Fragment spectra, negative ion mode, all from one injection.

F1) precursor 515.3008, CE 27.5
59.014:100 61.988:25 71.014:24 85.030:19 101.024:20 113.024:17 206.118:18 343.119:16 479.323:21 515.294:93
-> Low-mass fragments fit 113.024 C5H5O3-, 101.024 C4H5O3-, 85.030 C4H5O2-, 71.014 C3H3O2-, 59.014 C2H3O2-. Formula: undetermined. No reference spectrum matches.

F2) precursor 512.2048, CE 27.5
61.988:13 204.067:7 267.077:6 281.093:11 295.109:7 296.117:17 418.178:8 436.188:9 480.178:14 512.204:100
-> Losses from the precursor: CH4O to 480.178. Formula: undetermined. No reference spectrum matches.

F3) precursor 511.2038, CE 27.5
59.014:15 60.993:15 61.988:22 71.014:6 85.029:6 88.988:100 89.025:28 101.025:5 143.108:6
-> Low-mass fragments fit 143.108 C8H15O2-, 89.025 C3H5O3-, 85.029 C4H5O2-, 71.014 C3H3O2-, 59.014 C2H3O2-. Formula: undetermined. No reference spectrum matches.

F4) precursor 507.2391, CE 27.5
132.058:29[C9H8O-•] 164.048:16[C9H8O3-•] 187.113:100[C13H15O-] 188.116:4 251.129:5[C14H19O4-] 279.233:10 319.119:6[C17H19O6-] 507.242:6[C30H35O7- precursor]
-> Ion C30H35O7-, likely [M-H]- of C30H36O7; structure open. Confidence 0.88.

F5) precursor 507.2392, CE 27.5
163.004:7 187.113:15[C13H15O-] 193.014:12[C9H5O5-] 219.066:7[C12H11O4-] 233.046:11[C12H9O5-] 250.048:8 251.056:15[C12H11O6-] 438.169:100[C25H26O7-•] 439.172:9 507.239:38[C30H35O7- precursor]
-> Tentative composition C30H35O7-. Confidence 0.59.

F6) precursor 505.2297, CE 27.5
59.014:100[C2H3O2-] 71.014:30[C3H3O2-] 89.025:43[C3H5O3-] 101.024:21[C4H5O3-] 149.046:32[C5H9O5-] 223.134:19[C13H19O3-] 255.030:30 271.025:63 300.028:96 301.035:41
-> Tentative composition C23H37O12-. Confidence 0.78.

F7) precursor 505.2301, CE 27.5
59.014:100[C2H3O2-] 71.014:30[C3H3O2-] 89.025:36[C3H5O3-] 101.025:20[C4H5O3-] 149.046:29[C5H9O5-] 223.134:19[C13H19O3-] 255.030:27 271.025:63 300.028:97 301.035:43
-> Tentative composition C23H37O12-. Confidence 0.78.

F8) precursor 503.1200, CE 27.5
59.014:37[C2H3O2-] 71.014:19[C3H3O2-] 85.030:20[C4H5O2-] 255.030:88 283.025:62 284.032:20[C15H8O6-•] 298.048:13[C16H10O6-•] 299.056:16[C16H11O6-] 488.096:18[C23H20O12-•] 503.121:100[C24H23O12- precursor]
-> Tentatively Rhamnocitrin 3-(6''-acetylglucoside), COc1cc(O)c2c(=O)c(OC3OC(COC(C)=O)C(O)C(O)C3O)c(-c3ccc(O)cc3)oc2c1 or a related isomer (C24H24O12, [M-H]-). Likely class: Flavonoids. Confidence 0.52.
Candidates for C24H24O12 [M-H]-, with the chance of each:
Rhamnocitrin 3-(6''-acetylglucoside), COc1cc(O)c2c(=O)c(OC3OC(COC(C)=O)C(O)C(O)C3O)c(-c3ccc(O)cc3)oc2c1 0.05
COc1ccc(-c2oc3cc(O)cc(O)c3c(=O)c2OC2OC(COC(C)=O)C(O)C(O)C2O)cc1 (in silico) 0.05
COc1ccc(-c2oc3cc(OC4OC(COC(C)=O)C(O)C(O)C4O)cc(O)c3c(=O)c2O)cc1 0.04
not listed 0.86

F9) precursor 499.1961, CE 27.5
59.014:30[C2H3O2-] 61.988:9 71.014:12[C3H3O2-] 80.917:7 85.030:15[C4H5O2-] 89.025:8[C3H5O3-] 113.025:7[C5H5O3-] 183.139:100[C11H19O2-] 301.166:98[C15H25O6-] 302.170:8
-> Ion C21H36ClO11-, likely [M+Cl]- of C21H36O11; structure open. Confidence 0.79.

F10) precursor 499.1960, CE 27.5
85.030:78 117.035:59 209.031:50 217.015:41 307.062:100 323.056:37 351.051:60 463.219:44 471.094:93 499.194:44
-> Losses from the precursor: HCl to 463.219. Low-mass fragments fit 85.030 C4H5O2-. Formula: undetermined. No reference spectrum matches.

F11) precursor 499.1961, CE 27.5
59.014:16[C2H3O2-] 71.014:4[C3H3O2-] 85.030:6[C4H5O2-] 96.960:5 165.129:7[C11H17O-] 183.139:100[C11H19O2-] 227.129:6[C12H19O4-] 301.166:100[C15H25O6-] 302.169:6 499.195:5[C21H36ClO11- precursor]
-> Ion C21H36ClO11-, likely [M+Cl]- of C21H36O11; structure open. Confidence 0.81.

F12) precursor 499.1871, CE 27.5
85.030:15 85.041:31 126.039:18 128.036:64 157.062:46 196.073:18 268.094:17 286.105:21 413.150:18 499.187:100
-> Tentative formulas, best first: C21H31N4O8S-, score 0.54. If C21H31N4O8S-: main product ions: 413.150 C17H25N4O6S-, 286.105 C11H16N3O6-, 268.094 C11H14N3O5-, 196.073 C8H10N3O3-, 157.062 C6H9N2O3-, 128.036 C5H6NO3-, 126.039 C6H8NS-, 85.041 C3H5N2O-, 85.030 C4H5O2-. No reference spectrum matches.

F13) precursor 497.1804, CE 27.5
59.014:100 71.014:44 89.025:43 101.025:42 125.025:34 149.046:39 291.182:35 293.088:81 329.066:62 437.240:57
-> Tentative formulas, best first: C20H34O12P-, score 0.61. If C20H34O12P-: fragments: 329.066 C10H18O10P-, 293.088 C11H17O9-, 291.182 C14H27O6-, 149.046 C5H9O5-, 125.025 C6H5O3-, 101.025 C4H5O3-, 89.025 C3H5O3-, 71.014 C3H3O2-, 59.014 C2H3O2-. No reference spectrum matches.

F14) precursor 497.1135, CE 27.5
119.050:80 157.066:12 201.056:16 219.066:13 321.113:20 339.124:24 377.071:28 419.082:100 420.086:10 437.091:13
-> Low-mass fragments fit 157.066 C11H9O-. Tentative formulas, best first: C22H25O11S-, score 0.21. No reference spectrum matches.

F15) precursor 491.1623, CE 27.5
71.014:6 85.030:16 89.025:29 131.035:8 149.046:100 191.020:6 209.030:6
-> Low-mass fragments fit 149.046 C5H9O5-, 131.035 C5H7O4-, 89.025 C3H5O3-, 85.030 C4H5O2-, 71.014 C3H3O2-. Formula: undetermined. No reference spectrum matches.

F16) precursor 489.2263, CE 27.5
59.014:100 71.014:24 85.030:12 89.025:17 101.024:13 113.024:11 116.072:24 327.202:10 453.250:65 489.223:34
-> Losses from the precursor: HCl to 453.250. Low-mass fragments fit 116.072 C5H10NO2-, 113.024 C5H5O3-, 101.024 C4H5O3-, 89.025 C3H5O3-, 85.030 C4H5O2-, 71.014 C3H3O2-, 59.014 C2H3O2-. Formula: undetermined. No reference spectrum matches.

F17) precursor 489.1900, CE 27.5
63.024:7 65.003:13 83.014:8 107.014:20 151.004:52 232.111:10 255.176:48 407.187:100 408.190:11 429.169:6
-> Low-mass fragments fit 83.014 C4H3O2-, 63.024 C5H3-. Formula: undetermined. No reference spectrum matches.

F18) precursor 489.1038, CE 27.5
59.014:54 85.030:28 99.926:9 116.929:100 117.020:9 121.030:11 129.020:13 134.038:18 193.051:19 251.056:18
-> Low-mass fragments fit 129.020 C5H5O4-, 117.020 C4H5O4-, 85.030 C4H5O2-, 59.014 C2H3O2-. Formula: undetermined. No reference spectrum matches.

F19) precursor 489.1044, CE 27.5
59.014:59[C2H3O2-] 101.024:10[C4H5O3-] 133.030:16[C8H5O2-] 163.061:15[C6H11O5-] 284.033:10 297.041:12[C16H9O6-] 299.056:18[C16H11O6-] 327.051:100[C17H11O7-] 357.062:18[C18H13O8-] 489.104:21[C23H21O12- precursor]
-> Tentatively CC(=O)OCC1OC(c2c(O)cc(O)c3c(=O)cc(-c4ccc(O)c(O)c4)oc23)C(O)C(O)C1O or a related isomer (C23H22O12, [M-H]-). Likely class: Flavonoids. Confidence 0.52.
Candidates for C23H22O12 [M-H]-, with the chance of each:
CC(=O)OCC1OC(c2c(O)cc(O)c3c(=O)cc(-c4ccc(O)c(O)c4)oc23)C(O)C(O)C1O 0.15
not listed 0.85

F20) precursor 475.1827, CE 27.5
59.014:47[C2H3O2-] 60.993:16[CHO3-] 71.014:16[C3H3O2-] 72.993:19[C2HO3-] 85.030:24[C4H5O2-] 88.988:100[C2HO4-] 89.025:25[C3H5O3-] 297.075:13 299.084:21 355.074:46
-> Tentative composition C21H31O12-. Confidence 0.82.

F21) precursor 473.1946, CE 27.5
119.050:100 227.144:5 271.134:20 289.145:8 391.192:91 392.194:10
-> Formula: undetermined. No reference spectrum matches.

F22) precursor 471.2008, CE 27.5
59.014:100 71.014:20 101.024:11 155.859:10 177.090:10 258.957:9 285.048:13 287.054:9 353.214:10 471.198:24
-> Low-mass fragments fit 101.024 C4H5O3-, 71.014 C3H3O2-, 59.014 C2H3O2-. Formula: undetermined. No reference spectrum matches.

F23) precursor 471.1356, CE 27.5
85.030:26[C4H5O2-] 101.025:12[C4H5O3-] 128.036:4 129.020:100[C5H5O4-]
-> Ion C17H27O15-, likely [M-H]- of C17H28O15; structure open. Confidence 0.82.

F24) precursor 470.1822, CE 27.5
61.988:100 119.050:7[C8H7O-] 252.075:4 407.189:6
-> Tentative composition C25H28NO8-. Confidence 0.71.

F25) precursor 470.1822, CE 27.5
61.988:58 110.001:25 119.050:84[C8H7O-] 201.056:41[C12H9O3-] 323.130:65[C20H19O4-] 341.139:100[C20H21O5-] 361.130:31[C19H21O7-] 365.139:62[C22H21O5-] 383.150:55[C22H23O6-] 453.191:32
-> Tentative composition C25H28NO8-. Confidence 0.51.

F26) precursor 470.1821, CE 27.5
59.014:4[C2H3O2-] 61.988:100 119.050:7[C8H7O-]
-> Tentative composition C25H28NO8-. Confidence 0.81.

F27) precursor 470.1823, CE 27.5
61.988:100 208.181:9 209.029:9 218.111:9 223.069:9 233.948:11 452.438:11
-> Tentative composition C25H28NO8-. Confidence 0.51.

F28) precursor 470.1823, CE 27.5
59.014:4[C2H3O2-] 61.988:100 119.050:4[C8H7O-] 135.010:4 402.130:5 407.189:16 438.163:4
-> Tentative composition C25H28NO8-. Confidence 0.81.

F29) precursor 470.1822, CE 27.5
59.014:5[C2H3O2-] 61.988:100 119.050:4[C8H7O-]
-> Tentative composition C25H28NO8-. Confidence 0.81.

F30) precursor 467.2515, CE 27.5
59.014:100[C2H3O2-] 61.988:6 71.014:13[C3H3O2-] 85.030:36[C4H5O2-] 89.025:14[C3H5O3-] 96.960:9 101.025:6[C4H5O3-] 119.035:6[C4H7O4-] 191.020:11[C6H7O7-] 407.228:18[C19H35O9-]
-> Ion C21H39O11-, likely [M+CH3COO]- of C19H36O9; structure open. Confidence 0.74.

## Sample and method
Species named by the depositors: Rhynchosia volubilis
MS platform: Q Exactive
Dataset: Reference metabolome of Rhynchosia volubilis, several tissues, redundant spectra removed
